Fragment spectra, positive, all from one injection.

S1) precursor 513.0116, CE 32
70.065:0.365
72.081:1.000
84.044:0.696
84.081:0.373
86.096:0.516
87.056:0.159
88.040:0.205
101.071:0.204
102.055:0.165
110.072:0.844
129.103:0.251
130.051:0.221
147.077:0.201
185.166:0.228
Small ions: 147.077 C5H11N2O3+, 110.072 C5H8N3+, 102.055 C4H8NO2+, 101.071 C4H9N2O+, 88.040 C3H6NO2+, 87.056 C3H7N2O+, 86.096 C5H12N+, 84.081 C5H10N+, 84.044 C4H6NO+, 72.081 C4H10N+, 70.065 C4H8N+. Tentative formulas, best first: C11H15N4NaO16P+ (score 0.45, explains 78%). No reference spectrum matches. Retention 5.5 min.

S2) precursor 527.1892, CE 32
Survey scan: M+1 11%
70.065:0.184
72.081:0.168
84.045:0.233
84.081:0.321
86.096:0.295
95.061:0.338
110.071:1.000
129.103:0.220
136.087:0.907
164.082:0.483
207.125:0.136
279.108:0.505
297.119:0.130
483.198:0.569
Small ions: 136.087 C7H10N3+, 129.103 C6H13N2O+, 110.071 C5H8N3+, 95.061 C5H7N2+, 86.096 C5H12N+, 84.081 C5H10N+, 84.045 C4H6NO+, 72.081 C4H10N+, 70.065 C4H8N+. No formula scored well. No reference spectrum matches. Retention 5.5 min.

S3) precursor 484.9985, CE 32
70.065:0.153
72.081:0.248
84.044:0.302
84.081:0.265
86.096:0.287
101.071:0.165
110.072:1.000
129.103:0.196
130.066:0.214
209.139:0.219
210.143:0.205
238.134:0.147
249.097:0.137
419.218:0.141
Small ions: 130.066 C9H8N+, 129.103 C6H13N2O+, 110.072 C5H8N3+, 101.071 C4H9N2O+, 86.096 C5H12N+, 84.081 C5H10N+, 84.044 C4H6NO+, 72.081 C4H10N+, 70.065 C4H8N+. No formula scored well. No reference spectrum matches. Retention 5.5 min.

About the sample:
Species: Homo sapiens
MS platform: Thermo Q Exactive HF-X Orbitrap
Birth outcome: Live birth
Clinical group: normal semen quality
Material: seminal plasma
Sample: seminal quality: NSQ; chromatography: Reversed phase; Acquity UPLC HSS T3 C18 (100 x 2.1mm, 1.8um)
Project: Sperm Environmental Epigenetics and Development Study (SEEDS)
